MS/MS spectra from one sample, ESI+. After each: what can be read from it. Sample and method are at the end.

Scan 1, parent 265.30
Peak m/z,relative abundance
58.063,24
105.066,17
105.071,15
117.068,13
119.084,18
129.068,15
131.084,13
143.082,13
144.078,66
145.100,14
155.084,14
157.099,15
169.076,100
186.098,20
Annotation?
No confident match or formula. It comes off at 7.1 min.

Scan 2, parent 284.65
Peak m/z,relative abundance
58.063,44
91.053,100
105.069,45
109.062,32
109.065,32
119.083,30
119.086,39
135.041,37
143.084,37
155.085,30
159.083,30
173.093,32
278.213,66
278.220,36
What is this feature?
No annotation. It comes off at 7.1 min.

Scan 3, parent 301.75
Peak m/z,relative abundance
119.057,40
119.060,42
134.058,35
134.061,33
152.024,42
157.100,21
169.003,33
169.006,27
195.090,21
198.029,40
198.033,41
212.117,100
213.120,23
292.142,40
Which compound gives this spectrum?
Not annotated. It comes off at 7.1 min.

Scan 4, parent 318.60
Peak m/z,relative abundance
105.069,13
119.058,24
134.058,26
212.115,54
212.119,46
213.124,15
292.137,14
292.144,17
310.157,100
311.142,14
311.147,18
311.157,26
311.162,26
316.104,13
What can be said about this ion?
Unknown. It comes off at 7.1 min.

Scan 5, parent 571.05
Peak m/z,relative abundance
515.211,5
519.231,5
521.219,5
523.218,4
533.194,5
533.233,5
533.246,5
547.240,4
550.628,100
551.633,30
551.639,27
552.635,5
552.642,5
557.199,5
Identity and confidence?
Likely inorganic or metal-containing ion. This scan alone may not settle the call. Estimated probability 0.78. It comes off at 7.1 min.

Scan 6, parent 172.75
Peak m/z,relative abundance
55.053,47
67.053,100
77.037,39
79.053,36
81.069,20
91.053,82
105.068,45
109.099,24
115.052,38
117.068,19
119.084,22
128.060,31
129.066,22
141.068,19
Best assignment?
Unassigned. It comes off at 7.1 min.

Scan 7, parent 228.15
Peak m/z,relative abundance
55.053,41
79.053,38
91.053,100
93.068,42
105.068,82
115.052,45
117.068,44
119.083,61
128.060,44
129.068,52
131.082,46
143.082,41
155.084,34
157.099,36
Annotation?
No annotation. It comes off at 7.1 min.

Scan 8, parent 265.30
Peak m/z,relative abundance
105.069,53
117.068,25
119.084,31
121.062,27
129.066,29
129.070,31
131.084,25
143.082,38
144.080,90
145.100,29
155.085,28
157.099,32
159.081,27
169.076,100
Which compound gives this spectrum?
No annotation. It comes off at 7.1 min.

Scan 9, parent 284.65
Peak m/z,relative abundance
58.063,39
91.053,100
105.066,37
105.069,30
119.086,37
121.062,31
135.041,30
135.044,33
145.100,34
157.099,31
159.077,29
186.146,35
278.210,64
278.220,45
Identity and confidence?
No confident match or formula. It comes off at 7.1 min.

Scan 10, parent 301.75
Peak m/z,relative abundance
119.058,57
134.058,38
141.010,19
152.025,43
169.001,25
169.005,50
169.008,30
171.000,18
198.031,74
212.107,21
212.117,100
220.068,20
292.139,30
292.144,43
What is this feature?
Unknown. It comes off at 7.1 min.

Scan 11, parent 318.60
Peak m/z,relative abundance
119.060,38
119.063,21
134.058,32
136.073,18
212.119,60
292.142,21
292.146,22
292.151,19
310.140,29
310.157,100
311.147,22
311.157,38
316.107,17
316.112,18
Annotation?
Not annotated. It comes off at 7.1 min.

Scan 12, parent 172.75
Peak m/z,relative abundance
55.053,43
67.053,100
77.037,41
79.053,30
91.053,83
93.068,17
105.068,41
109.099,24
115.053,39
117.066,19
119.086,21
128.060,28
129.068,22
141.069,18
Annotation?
No annotation. It comes off at 7.1 min.

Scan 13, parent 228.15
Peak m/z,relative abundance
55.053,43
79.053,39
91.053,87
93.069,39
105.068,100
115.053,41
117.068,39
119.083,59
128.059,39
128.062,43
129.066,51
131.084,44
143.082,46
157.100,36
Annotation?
No confident match or formula. It comes off at 7.1 min.

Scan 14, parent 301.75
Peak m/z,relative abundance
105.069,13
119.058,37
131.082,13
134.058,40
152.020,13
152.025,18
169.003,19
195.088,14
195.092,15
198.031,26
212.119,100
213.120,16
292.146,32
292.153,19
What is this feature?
Not annotated. It comes off at 7.1 min.

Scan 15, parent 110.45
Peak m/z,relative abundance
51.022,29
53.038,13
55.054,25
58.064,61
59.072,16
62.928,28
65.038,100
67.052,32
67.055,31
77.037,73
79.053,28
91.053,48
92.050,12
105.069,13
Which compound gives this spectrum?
No confident match or formula. It comes off at 7.1 min.

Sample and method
Source given for the study: Water
Preparation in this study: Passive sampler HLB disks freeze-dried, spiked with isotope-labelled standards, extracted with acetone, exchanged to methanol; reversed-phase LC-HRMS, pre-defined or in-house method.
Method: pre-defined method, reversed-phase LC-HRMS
Material: river water passive sampler extract
Repository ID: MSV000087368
